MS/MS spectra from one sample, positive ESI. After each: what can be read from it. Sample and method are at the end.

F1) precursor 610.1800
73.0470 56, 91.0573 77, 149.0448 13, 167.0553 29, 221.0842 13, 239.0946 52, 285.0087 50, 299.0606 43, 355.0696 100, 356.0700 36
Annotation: Reads as siloxane background ion. Observed at 0.1 min.

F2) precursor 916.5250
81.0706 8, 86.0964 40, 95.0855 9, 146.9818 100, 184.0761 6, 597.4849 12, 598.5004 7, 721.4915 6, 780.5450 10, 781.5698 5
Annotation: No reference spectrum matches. Formula: undetermined. Observed at 0.2 min.

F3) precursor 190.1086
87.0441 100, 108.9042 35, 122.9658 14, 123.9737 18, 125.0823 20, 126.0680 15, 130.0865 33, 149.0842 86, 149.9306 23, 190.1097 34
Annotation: Composition C9H12N5+; not identified further. This scan alone may not settle the call. Some main peaks are unassigned, so the spectrum may be mixed. Observed at 0.1 min.

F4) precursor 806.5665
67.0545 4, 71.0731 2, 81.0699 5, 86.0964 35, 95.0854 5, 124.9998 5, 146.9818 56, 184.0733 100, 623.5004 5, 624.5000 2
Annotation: Best ion formula, uncertain: C44H82NNaO8P+. Class: Glycerophospholipids. Observed at 0.2 min.
Assigned peaks: 81.0699 C6H9+; 86.0964 C5H12N+; 95.0854 C7H11+; 146.9818 C2H5NaO4P+

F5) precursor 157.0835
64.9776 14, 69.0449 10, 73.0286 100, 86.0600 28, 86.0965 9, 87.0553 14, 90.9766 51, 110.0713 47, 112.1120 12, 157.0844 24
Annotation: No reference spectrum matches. Formula: undetermined. Observed at 0.1 min.

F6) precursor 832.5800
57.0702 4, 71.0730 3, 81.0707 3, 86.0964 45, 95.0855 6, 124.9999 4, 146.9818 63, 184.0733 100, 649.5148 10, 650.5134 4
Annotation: Best ion formula, uncertain: C46H84NNaO8P+. Observed at 0.1 min.
Assigned peaks: 86.0964 C5H12N+; 95.0855 C7H11+; 146.9818 C2H5NaO4P+

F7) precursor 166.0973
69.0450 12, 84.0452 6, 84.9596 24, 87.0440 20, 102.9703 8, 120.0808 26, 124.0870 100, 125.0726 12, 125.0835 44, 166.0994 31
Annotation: Best ion formula, uncertain: C8H12N3O+. The call may need more than this one scan. Observed at 0.1 min.
Assigned peaks: 69.0450 C3H5N2+ loss of C5H7NO; 84.0452 C4H6NO+ loss of C4H6N2; 124.0870 C6H10N3+ loss of C2H2O; 166.0994 precursor

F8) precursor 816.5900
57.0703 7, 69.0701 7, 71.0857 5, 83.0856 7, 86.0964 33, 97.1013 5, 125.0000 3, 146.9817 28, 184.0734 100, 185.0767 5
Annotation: Best ion formula, uncertain: C46H84NNaO7P+. Class: Glycerophospholipids. Observed at 0.2 min.
Assigned peaks: 57.0703 C4H9+; 69.0701 C5H9+; 71.0857 C5H11+; 83.0856 C6H11+; 86.0964 C5H12N+; 97.1013 C7H13+; 146.9817 C2H5NaO4P+

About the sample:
Mass spectrometer: Q Exactive
Preparation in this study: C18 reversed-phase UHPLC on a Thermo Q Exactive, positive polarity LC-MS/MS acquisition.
This injection: run type: pooled QC; method: C18 RP-UHPLC, positive mode, Q Exactive
Data set: ONR HumanStudy
Tags: Sleep
Accession: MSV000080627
